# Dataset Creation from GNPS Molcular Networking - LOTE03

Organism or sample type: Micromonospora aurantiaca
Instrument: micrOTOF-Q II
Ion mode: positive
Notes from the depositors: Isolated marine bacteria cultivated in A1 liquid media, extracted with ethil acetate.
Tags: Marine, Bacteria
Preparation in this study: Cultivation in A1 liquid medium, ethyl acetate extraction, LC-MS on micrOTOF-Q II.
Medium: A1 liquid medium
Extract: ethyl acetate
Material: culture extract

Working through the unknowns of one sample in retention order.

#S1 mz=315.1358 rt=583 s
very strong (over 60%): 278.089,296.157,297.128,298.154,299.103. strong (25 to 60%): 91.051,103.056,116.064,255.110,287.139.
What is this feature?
Losses from the precursor: CO to 287.139. Formula: undetermined. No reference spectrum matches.

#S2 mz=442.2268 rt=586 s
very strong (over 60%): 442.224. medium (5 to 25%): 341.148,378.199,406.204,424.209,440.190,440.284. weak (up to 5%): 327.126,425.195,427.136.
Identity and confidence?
Losses from the precursor: NH3 to 425.195, 2 H2O to 406.204. Formula: undetermined. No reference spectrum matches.

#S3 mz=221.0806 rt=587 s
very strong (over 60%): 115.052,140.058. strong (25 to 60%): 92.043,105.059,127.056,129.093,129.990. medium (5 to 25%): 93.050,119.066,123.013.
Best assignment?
Small ions: 129.093 C7H13O2+. Formula: undetermined. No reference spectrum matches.

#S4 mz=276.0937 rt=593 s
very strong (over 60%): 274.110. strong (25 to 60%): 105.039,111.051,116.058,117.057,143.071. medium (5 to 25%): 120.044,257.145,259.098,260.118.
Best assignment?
Formula: undetermined. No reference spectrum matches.

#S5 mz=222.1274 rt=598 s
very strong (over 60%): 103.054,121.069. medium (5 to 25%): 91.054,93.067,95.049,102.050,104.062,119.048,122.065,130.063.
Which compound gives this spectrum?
Formula candidates: C8H20N3O2S+ (84% of fragment height). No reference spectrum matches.

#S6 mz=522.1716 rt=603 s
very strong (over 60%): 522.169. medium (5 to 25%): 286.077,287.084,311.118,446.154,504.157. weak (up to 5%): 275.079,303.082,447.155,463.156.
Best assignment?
Losses from the precursor: H2O to 504.157. Formula: undetermined. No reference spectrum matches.

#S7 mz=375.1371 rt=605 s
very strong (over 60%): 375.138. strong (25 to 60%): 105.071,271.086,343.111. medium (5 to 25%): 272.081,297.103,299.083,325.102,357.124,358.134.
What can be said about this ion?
Losses from the precursor: H2O to 357.124, CH4O to 343.111. Formula candidates: C20H24O5P+ (83% of fragment height); C19H20FN2O5+ (86% of fragment height); C19H23N2O4S+ (87% of fragment height). If C20H24O5P+: fragment formulas: 357.124 C20H22O4P+, 343.111 C19H20O4P+, 325.102 C19H18O3P+, 299.083 C17H16O3P+, 105.071 C8H9+. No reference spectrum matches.

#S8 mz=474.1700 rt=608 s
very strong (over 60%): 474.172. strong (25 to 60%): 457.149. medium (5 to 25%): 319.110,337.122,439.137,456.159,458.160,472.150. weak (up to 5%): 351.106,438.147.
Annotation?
Losses from the precursor: H2O to 456.159, 2 H2O to 438.147. Formula candidates: C23H28N3O6S+ (94% of fragment height). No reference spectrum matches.

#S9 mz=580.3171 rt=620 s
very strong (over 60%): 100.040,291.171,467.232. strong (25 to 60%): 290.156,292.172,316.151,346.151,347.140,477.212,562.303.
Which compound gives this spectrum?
Losses from the precursor: H2O to 562.303. Small ions: 100.040 C4H6NO2+. Formula candidates: C36H42N3O4+ (90% of fragment height). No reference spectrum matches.

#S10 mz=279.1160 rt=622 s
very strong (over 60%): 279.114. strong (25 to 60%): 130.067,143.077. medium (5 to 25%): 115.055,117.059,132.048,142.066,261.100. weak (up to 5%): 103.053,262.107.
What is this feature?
Ion C17H15N2O2+, likely [M+H]+ of C17H14N2O2; structure open. (p = 0.77).
Peaks: 103.053 C8H7+ (C9H8N2O2 lost); 115.055 C9H7+ (C8H8N2O2 lost); 130.067 C9H8N+ (C8H7NO2 lost); 142.066 C10H8N+ (C7H7NO2 lost); 261.100 C17H13N2O+ (H2O lost); 279.114 C17H15N2O2+ (precursor)
Ranked candidates for C17H14N2O2 [M+H]+: 4-(quinolin-4-ylmethylamino)benzoic acid, O=C(O)c1ccc(NCc2ccnc3ccccc23)cc1: 5%; 4-(isoquinolin-4-ylmethylamino)benzoic acid, O=C(O)c1ccc(NCc2cncc3ccccc23)cc1: 5%; something else: 90%

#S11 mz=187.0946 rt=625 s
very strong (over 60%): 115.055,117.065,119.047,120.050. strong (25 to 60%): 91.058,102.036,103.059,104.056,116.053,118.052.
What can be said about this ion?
Formula: undetermined. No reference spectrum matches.

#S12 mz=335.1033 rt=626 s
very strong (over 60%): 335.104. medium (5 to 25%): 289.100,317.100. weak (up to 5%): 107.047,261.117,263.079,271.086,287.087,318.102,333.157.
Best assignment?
Losses from the precursor: CH2O2 + H2O to 271.086. Formula: undetermined. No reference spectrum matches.

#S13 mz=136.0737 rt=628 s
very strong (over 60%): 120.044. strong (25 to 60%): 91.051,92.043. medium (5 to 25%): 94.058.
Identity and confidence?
Ion formula probably C6H11NNaO+. (p = 0.54).
Peaks: 120.044 C5H7NNaO+ (CH4 lost)
Ranked candidates for C6H11NO [M+Na]+: Caprolactam, OC1=NCCCCC1: 30%; something else: 70%

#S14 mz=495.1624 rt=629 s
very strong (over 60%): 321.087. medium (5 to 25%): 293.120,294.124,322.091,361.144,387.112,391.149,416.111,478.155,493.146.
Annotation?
Formula candidates: C22H27N2O11+ (92% of fragment height). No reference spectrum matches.

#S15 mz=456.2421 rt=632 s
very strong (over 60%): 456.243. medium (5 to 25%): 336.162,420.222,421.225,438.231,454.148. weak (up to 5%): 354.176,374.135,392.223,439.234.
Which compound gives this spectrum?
Losses from the precursor: H2O to 438.231, 2 H2O to 420.222, CH2O2 + H2O to 392.223. Formula: undetermined. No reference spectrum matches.

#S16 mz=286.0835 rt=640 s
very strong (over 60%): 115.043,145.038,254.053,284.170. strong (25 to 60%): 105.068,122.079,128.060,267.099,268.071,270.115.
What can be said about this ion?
Losses from the precursor: H2O to 268.071. Formula: undetermined. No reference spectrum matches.

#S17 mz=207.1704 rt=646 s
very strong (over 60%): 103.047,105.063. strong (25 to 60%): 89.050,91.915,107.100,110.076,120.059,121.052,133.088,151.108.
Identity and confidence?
Losses from the precursor: C4H8 to 151.108. Formula: undetermined. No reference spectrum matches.

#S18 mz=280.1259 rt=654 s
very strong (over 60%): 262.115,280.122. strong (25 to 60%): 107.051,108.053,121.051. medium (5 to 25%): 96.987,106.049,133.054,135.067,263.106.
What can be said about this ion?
Losses from the precursor: H2O to 262.115. Small ions: 106.049 C3H8NO3+. Formula: undetermined. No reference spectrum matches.

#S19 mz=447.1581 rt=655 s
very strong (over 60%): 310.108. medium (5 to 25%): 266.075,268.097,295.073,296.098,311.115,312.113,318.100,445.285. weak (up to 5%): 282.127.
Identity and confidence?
Formula candidates: C17H27N4O8S+ (89% of fragment height); C22H27N2O6S+ (92% of fragment height); C25H23N2O6+ (89% of fragment height). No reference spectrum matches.

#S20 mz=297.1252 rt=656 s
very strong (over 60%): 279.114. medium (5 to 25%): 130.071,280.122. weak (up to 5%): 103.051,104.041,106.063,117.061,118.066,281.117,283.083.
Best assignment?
Losses from the precursor: H2O to 279.114. Formula candidates: C14H21N2O3S+ (72% of fragment height). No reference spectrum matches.

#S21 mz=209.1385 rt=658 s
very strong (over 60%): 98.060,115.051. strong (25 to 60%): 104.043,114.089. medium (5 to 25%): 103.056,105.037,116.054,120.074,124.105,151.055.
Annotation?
Formula: undetermined. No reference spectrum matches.

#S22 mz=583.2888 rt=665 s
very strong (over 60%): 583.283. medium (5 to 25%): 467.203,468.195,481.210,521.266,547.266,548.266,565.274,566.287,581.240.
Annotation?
Losses from the precursor: H2O to 565.274, 2 H2O to 547.266. Formula: undetermined. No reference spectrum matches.

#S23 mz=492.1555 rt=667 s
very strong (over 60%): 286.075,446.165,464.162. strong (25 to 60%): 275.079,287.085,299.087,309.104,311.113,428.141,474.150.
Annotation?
Losses from the precursor: CO to 464.162, CH2O2 + H2O to 428.141. Formula candidates: C20H32NO9P2+ (88% of fragment height). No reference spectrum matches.

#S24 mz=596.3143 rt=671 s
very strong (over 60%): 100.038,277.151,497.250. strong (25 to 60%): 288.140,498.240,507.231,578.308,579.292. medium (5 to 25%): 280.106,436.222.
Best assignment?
Formula candidates: C33H46N3O5S+ (96% of fragment height). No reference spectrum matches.

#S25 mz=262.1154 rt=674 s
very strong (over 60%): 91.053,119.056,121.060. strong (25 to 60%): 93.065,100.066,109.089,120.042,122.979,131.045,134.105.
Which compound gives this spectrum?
Ion formula probably C12H16N5S+. This ion alone may not settle the call. Some main peaks are unassigned, so the spectrum may be mixed.

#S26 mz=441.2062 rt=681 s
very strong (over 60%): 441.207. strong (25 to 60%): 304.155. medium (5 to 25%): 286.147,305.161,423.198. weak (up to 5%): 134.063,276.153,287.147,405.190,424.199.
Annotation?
Formula candidates: C21H33N2O6S+ (92% of fragment height). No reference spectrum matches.

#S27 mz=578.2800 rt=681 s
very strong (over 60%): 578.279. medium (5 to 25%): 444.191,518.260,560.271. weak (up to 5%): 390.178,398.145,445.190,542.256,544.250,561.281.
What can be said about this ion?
Losses from the precursor: H2O to 560.271, 2 H2O to 542.256, C2H4O2 to 518.260. Formula candidates: C26H44NO13+ (95% of fragment height). If C26H44NO13+: peaks explained: 560.271 C26H42NO12+, 542.256 C26H40NO11+, 518.260 C24H40NO11+, 444.191 C20H30NO10+, 390.178 C17H28NO9+. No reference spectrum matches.

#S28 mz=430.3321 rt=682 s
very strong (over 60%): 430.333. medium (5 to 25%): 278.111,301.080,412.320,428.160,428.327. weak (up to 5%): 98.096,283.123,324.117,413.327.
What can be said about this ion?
Losses from the precursor: H2O to 412.320. Small ions: 98.096 C6H12N+. Formula: undetermined. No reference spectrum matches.

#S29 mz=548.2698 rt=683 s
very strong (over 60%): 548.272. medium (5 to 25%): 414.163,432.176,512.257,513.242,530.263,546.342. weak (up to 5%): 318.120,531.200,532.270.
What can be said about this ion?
Formula: undetermined. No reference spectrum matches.

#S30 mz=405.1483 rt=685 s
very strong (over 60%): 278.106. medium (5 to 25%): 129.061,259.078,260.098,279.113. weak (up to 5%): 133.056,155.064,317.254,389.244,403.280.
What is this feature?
Formula candidates: C20H25N2O5S+ (72% of fragment height). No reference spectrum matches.

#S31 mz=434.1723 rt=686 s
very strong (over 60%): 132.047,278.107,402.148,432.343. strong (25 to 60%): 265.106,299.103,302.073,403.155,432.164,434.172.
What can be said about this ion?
Losses from the precursor: CH4O to 402.148. Formula: undetermined. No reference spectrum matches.

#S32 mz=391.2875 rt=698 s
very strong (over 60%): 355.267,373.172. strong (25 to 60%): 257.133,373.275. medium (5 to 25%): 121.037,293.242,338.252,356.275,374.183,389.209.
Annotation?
Ion formula probably C24H39O4+.

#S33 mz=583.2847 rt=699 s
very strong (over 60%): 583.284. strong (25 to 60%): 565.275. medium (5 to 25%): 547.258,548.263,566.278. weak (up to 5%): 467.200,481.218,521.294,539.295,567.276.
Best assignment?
Losses from the precursor: H2O to 565.275, 2 H2O to 547.258, CO2 to 539.295. Formula candidates: C33H44O7P+ (91% of fragment height); C35H39N2O6+ (91% of fragment height). If C33H44O7P+: peaks explained: 565.275 C33H42O6P+, 547.258 C33H40O5P+, 467.200 C27H32O5P+. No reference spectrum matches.

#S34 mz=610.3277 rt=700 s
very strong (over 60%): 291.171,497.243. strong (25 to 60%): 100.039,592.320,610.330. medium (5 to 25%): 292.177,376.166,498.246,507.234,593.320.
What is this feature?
Losses from the precursor: H2O to 592.320. Formula candidates: C28H52NO11S+ (100% of fragment height); C37H44N3O5+ (97% of fragment height). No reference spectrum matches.
